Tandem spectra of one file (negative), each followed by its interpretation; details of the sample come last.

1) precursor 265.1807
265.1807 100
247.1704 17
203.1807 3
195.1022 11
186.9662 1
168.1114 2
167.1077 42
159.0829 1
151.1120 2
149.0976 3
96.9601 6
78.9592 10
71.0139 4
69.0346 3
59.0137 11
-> Probably FA 16:3;O, C16H26O3, as [M-H]-. Energy setting: 27.5.
Annotated peaks: 265.1807: C16H25O3- (precursor); 247.1704: C16H23O2- (H2O lost); 203.1807: C15H23- (CH2O3 lost); 195.1022: C11H15O3- (C5H10 lost); 167.1077: C10H15O2- (C6H10O lost); 149.0976: C10H13O-; 71.0139: C3H3O2-; 69.0346: C4H5O-; 59.0137: C2H3O2-

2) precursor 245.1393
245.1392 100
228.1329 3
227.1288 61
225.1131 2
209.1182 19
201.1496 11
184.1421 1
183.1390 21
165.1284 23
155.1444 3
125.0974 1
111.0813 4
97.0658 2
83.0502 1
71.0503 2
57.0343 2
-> Tentatively 5-hydroxydodecanedioic acid, O=C(O)CCCCCCC(O)CCCC(=O)O or a related isomer (C12H22O5, [M-H]-). Energy setting: 27.5.
Annotated peaks: 245.1392: C12H21O5- (precursor); 227.1288: C12H19O4- (H2O lost); 209.1182: C12H17O3- (2 H2O lost); 201.1496: C11H21O3- (CO2 lost); 183.1390: C11H19O2- (CH2O3 lost); 165.1284: C11H17O- (CH4O4 lost); 155.1444: C10H19O- (C2H2O4 lost); 111.0813: C7H11O-
Chance of each structure for C12H22O5 [M-H]-: 5-hydroxydodecanedioic acid, O=C(O)CCCCCCC(O)CCCC(=O)O, p=20%; 6-hydroxydodecanedioic acid, O=C(O)CCCCCC(O)CCCCC(=O)O, p=16%; 4-hydroxydodecanedioic acid, O=C(O)CCCCCCCC(O)CCC(=O)O (in silico), p=6%; not listed, p=58%

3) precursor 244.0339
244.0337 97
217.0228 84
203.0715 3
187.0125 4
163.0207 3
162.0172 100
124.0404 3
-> Likely formula C9H6F3N3O2 ([M-H]-, ion C9H5F3N3O2-). Energy setting: 27.5.
Annotated peaks: 244.0337: C9H5F3N3O2- (precursor); 217.0228: C8H4F3N2O2- (HCN lost)
Chance of each structure for C9H6F3N3O2 [M-H]-: N#CCNC(=O)c1c[nH]c(=O)cc1C(F)(F)F, p=13%; not listed, p=87%

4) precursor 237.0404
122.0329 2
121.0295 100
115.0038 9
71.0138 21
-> Tentatively 2-(benzoyloxy)butanedioic acid, O=C(O)CC(OC(=O)c1ccccc1)C(=O)O (C11H10O6, [M-H]-). Energy setting: 27.5.
Annotated peaks: 121.0295: C7H5O2-; 115.0038: C4H3O4-; 71.0138: C3H3O2-
Chance of each structure for C11H10O6 [M-H]-: 2-(benzoyloxy)butanedioic acid, O=C(O)CC(OC(=O)c1ccccc1)C(=O)O, p=70%; not listed, p=30%

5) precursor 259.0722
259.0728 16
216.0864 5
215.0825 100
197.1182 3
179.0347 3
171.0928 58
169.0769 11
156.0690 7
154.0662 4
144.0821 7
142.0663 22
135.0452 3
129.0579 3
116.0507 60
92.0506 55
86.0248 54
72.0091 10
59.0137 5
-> Tentatively O=C(O)C1Cc2c([nH]c3ccccc23)C(C(=O)O)N1 (C13H12N2O4, [M-H]-). Energy setting: 27.5.
Annotated peaks: 259.0728: C13H11N2O4- (precursor); 215.0825: C12H11N2O2- (CO2 lost); 171.0928: C11H11N2- (C2O4 lost); 169.0769: C11H9N2- (C2H2O4 lost); 154.0662: C11H8N-; 144.0821: C10H10N-; 142.0663: C10H8N-; 116.0507: C8H6N-; 92.0506: C6H6N-; 86.0248: C3H4NO2-; 72.0091: C2H2NO2-; 59.0137: C2H3O2-
Chance of each structure for C13H12N2O4 [M-H]-: O=C(O)C1Cc2c([nH]c3ccccc23)C(C(=O)O)N1, p=64%; not listed, p=36%

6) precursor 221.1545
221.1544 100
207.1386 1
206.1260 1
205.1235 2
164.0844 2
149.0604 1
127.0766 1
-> Tentatively 2,5-Di-tert-butylhydroquinone, CC(C)(C)c1cc(O)c(C(C)(C)C)cc1O (C14H22O2, [M-H]-). Energy setting: 27.5.
Annotated peaks: 221.1544: C14H21O2- (precursor); 207.1386: C13H19O2- (CH2 lost); 205.1235: C13H17O2- (CH4 lost); 164.0844: C10H12O2-•; 149.0604: C9H9O2- (C5H12 lost); 127.0766: C7H11O2- (C7H10 lost)
Chance of each structure for C14H22O2 [M-H]-: 2,5-Di-tert-butylhydroquinone, CC(C)(C)c1cc(O)c(C(C)(C)C)cc1O, p=69%; 2,6-Di-tert-butylhydroquinone, CC(C)(C)c1cc(O)cc(C(C)(C)C)c1O, p=6%; not listed, p=25%

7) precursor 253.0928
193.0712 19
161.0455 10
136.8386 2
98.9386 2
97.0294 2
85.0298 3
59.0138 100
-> Likely formula C7H14O6 ([M+CH3COO]-, ion C9H17O8-). Likely class: Organooxygen compounds. Energy setting: 27.5.
Annotated peaks: 193.0712: C7H13O6- (C2H4O2 lost); 161.0455: C6H9O5- (C3H8O3 lost); 59.0138: C2H3O2-
Chance of each structure for C7H14O6 [M+CH3COO]-: Quebrachitol, COC1C(O)C(O)C(O)C(O)C1O, p=43%; Methyl beta-galactoside, COC1OC(CO)C(O)C(O)C1O, p=6%; 6-O-Methyl-galactopyranose, COCC1OC(O)C(O)C(O)C1O, p=5%; not listed, p=46%

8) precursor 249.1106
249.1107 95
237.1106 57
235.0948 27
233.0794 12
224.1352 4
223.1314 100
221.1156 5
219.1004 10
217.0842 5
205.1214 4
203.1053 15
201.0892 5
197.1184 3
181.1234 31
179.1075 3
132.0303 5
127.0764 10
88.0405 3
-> Precursor loses CH2O to 219.1004, CH2O2 to 203.1053. Low-mass fragments fit 127.0764 C7H11O2-. Formula: undetermined. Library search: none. Energy setting: 27.5.

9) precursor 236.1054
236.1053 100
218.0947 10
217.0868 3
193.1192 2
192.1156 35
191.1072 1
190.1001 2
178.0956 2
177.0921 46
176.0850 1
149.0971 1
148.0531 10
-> Precursor loses H2O to 218.0947, CO2 to 192.1156. Formula: undetermined. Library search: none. Energy setting: 27.5.

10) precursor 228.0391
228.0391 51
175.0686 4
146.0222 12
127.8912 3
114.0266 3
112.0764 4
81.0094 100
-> Tentatively Flonicamid, N#CCNC(=O)c1cnccc1C(F)(F)F (C9H6F3N3O, [M-H]-). Likely class: Pyridines and derivatives. Energy setting: 27.5.
Annotated peaks: 228.0391: C9H5F3N3O- (precursor); 146.0222: C6H3F3N- (C3H2N2O lost); 81.0094: C3HN2O-
Chance of each structure for C9H6F3N3O [M-H]-: Flonicamid, N#CCNC(=O)c1cnccc1C(F)(F)F, p=66%; not listed, p=34%

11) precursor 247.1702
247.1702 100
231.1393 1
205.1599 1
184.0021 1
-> Tentatively 3',5'-Bis(tert-butyl)-4'-hydroxyacetophenone, CC(=O)c1cc(C(C)(C)C)c(O)c(C(C)(C)C)c1 or a related isomer (C16H24O2, [M-H]-). Energy setting: 27.5.
Annotated peaks: 247.1702: C16H23O2- (precursor); 231.1393: C15H19O2- (CH4 lost); 205.1599: C14H21O- (C2H2O lost)
Chance of each structure for C16H24O2 [M-H]-: 3',5'-Bis(tert-butyl)-4'-hydroxyacetophenone, CC(=O)c1cc(C(C)(C)C)c(O)c(C(C)(C)C)c1, p=38%; 1-(3,5-ditert-butyl-2-hydroxyphenyl)ethanone, CC(=O)c1cc(C(C)(C)C)cc(C(C)(C)C)c1O, p=8%; 1-(2,5-ditert-butyl-4-hydroxyphenyl)ethanone, CC(=O)c1cc(C(C)(C)C)c(O)cc1C(C)(C)C, p=3%; not listed, p=51%

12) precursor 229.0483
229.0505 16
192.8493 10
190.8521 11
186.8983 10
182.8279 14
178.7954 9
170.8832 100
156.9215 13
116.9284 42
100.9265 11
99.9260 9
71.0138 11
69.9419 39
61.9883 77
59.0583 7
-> Likely inorganic or metal-containing ion. Energy setting: 27.5.

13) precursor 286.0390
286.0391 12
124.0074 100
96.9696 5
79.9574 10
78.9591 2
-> Likely formula C11H13NO6S ([M-H]-, ion C11H12NO6S-). Energy setting: 27.5.
Annotated peaks: 286.0391: C11H12NO6S- (precursor); 124.0074: C2H6NO3S-
Chance of each structure for C11H13NO6S [M-H]-: O=C(Cc1ccccc1C(=O)O)NCCS(=O)(=O)O (in silico), p=10%; O=C(Cc1ccc(C(=O)O)cc1)NCCS(=O)(=O)O (in silico), p=4%; not listed, p=86%

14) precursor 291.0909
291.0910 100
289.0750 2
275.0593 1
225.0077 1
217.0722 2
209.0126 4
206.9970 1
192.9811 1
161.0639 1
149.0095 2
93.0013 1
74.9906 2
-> Formula candidates: C12H19O6S- (score 0.73, explains 94%). The first would be C12H20O6S as [M-H]-. Assuming C12H19O6S-: fragments: 275.0593 C11H15O6S-, 217.0722 C9H13O6-, 209.0126 C6H9O6S-, 206.9970 C6H7O6S-, 192.9811 C5H5O6S-, 161.0639 C7H13O2S-, 149.0095 C4H5O6-, 93.0013 C2H5O2S-, 74.9906 C2H3OS-. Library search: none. Energy setting: 27.5.

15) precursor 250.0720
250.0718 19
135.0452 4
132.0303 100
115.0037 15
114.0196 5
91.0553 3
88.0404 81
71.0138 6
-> Likely Phenylacetylaspartic acid, O=C(O)CC(NC(=O)Cc1ccccc1)C(=O)O (C12H13NO5, [M-H]-). Likely class: Carboxylic acids and derivatives. Energy setting: 27.5.
Annotated peaks: 250.0718: C12H12NO5- (precursor); 132.0303: C4H6NO4-; 115.0037: C4H3O4-; 114.0196: C4H4NO3-; 88.0404: C3H6NO2-; 71.0138: C3H3O2-
Chance of each structure for C12H13NO5 [M-H]-: Phenylacetylaspartic acid, O=C(O)CC(NC(=O)Cc1ccccc1)C(=O)O, p=85%; not listed, p=15%

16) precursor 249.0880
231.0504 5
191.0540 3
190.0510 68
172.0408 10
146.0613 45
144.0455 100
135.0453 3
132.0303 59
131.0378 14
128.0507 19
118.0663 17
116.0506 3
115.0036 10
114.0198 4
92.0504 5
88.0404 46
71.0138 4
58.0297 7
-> Likely 2-acetamido-4-(2-aminophenyl)-4-oxobutanoic acid, CC(=O)NC(CC(=O)c1ccccc1N)C(=O)O (C12H14N2O4, [M-H]-). Likely class: Organooxygen compounds. Energy setting: 27.5.
Annotated peaks: 190.0510: C10H8NO3- (C2H5NO lost); 172.0408: C10H6NO2- (C2H7NO2 lost); 146.0613: C9H8NO-; 144.0455: C9H6NO-; 132.0303: C4H6NO4-; 131.0378: C8H5NO-•; 128.0507: C9H6N-; 118.0663: C8H8N-; 115.0036: C4H3O4-; 92.0504: C6H6N-; 88.0404: C3H6NO2-; 58.0297: C2H4NO-
Chance of each structure for C12H14N2O4 [M-H]-: 2-acetamido-4-(2-aminophenyl)-4-oxobutanoic acid, CC(=O)NC(CC(=O)c1ccccc1N)C(=O)O, p=80%; not listed, p=20%

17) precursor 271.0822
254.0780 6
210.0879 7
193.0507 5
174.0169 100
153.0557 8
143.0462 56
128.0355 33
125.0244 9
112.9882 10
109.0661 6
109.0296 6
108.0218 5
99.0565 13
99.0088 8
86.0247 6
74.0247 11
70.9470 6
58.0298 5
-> Ion formula probably C12H15O7-. This spectrum alone may not be enough to confirm it. Energy setting: 27.5.

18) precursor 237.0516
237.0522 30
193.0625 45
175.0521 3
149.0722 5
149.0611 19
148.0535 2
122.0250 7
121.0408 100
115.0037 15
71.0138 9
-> Tentatively 2-(pyridine-3-carbonylamino)butanedioic acid, O=C(O)CC(NC(=O)c1cccnc1)C(=O)O or a related isomer (C10H10N2O5, [M-H]-). Energy setting: 27.5.
Annotated peaks: 237.0522: C10H9N2O5- (precursor); 193.0625: C9H9N2O3- (CO2 lost); 149.0722: C8H9N2O- (C2O4 lost); 149.0611: C9H9O2- (CN2O3 lost); 122.0250: C6H4NO2-; 121.0408: C6H5N2O-; 115.0037: C4H3O4-; 71.0138: C3H3O2-
Chance of each structure for C10H10N2O5 [M-H]-: 2-(pyridine-3-carbonylamino)butanedioic acid, O=C(O)CC(NC(=O)c1cccnc1)C(=O)O, p=36%; 2-(pyridine-4-carbonylamino)butanedioic acid, O=C(O)CC(NC(=O)c1ccncc1)C(=O)O, p=18%; 2-(pyridine-2-carbonylamino)butanedioic acid, O=C(O)CC(NC(=O)c1ccccn1)C(=O)O, p=4%; not listed, p=42%

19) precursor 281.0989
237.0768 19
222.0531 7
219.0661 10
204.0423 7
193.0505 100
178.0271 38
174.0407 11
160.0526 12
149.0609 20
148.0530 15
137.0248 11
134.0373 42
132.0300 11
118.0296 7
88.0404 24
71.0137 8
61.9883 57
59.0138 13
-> Low-mass fragments fit 88.0404 C3H6NO2-, 71.0137 C3H3O2-, 59.0138 C2H3O2-. Formula: undetermined. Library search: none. Energy setting: 27.5.

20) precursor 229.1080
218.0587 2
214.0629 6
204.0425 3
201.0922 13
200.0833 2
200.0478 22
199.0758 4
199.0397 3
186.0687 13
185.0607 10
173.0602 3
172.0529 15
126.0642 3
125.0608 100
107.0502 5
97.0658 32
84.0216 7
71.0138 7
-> Precursor loses C5H8O4 to 97.0658. Formula candidates: C11H17O5- (score 0.74, explains 45%). The first would be C11H18O5 as [M-H]-. Assuming C11H17O5-: main product ions: 125.0608 C7H9O2-, 107.0502 C7H7O-, 97.0658 C6H9O-, 71.0138 C3H3O2-. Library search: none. Energy setting: 27.5.

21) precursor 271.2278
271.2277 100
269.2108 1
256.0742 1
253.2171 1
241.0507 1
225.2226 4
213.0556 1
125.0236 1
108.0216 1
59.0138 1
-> Ion formula probably C16H31O3-. This spectrum alone may not be enough to confirm it. Energy setting: 27.5.
Annotated peaks: 271.2277: C16H31O3- (precursor); 253.2171: C16H29O2- (H2O lost); 225.2226: C15H29O- (CH2O2 lost); 59.0138: C2H3O2-

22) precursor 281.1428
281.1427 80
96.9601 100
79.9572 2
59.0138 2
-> Likely formula C12H26O5S ([M-H]-, ion C12H25O5S-). Energy setting: 27.5.
Annotated peaks: 281.1427: C12H25O5S- (precursor); 96.9601: HO4S-

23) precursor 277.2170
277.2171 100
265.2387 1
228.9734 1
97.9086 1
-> Ion formula probably C18H29O2-. Energy setting: 27.5.

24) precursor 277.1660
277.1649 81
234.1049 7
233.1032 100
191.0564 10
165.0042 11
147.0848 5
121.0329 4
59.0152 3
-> Formula candidates: C13H25O6- (score 0.55, explains 44%). The first would be C13H26O6 as [M-H]-. Assuming C13H25O6-: main product ions: 233.1032 C10H17O6-, 191.0564 C7H11O6-. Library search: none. Energy setting: 27.5.

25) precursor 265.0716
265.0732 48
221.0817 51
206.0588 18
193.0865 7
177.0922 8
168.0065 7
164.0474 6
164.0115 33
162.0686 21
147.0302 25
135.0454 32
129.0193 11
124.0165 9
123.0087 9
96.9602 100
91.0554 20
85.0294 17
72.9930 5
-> Likely formula C13H14O6 ([M-H]-, ion C13H13O6-). Energy setting: 27.5.
Annotated peaks: 265.0732: C13H13O6- (precursor); 221.0817: C12H13O4- (CO2 lost); 206.0588: C11H10O4-•; 193.0865: C11H13O3- (C2O3 lost); 177.0922: C11H13O2- (C2O4 lost); 162.0686: C10H10O2-•; 147.0302: C5H7O5-; 135.0454: C8H7O2-; 129.0193: C5H5O4-; 91.0554: C7H7-; 85.0294: C4H5O2-; 72.9930: C2HO3-
Chance of each structure for C13H14O6 [M-H]-: Dihydrocitrinone, Cc1c(O)c(C(=O)O)c(O)c2c1C(C)C(C)OC2=O, p=12%; baxitozine, COc1cc(C(=O)C=CC(=O)O)cc(OC)c1OC, p=5%; not listed, p=83%

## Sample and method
Study organism: Saraca dives
Mass spectrometer: Q Exactive
Title: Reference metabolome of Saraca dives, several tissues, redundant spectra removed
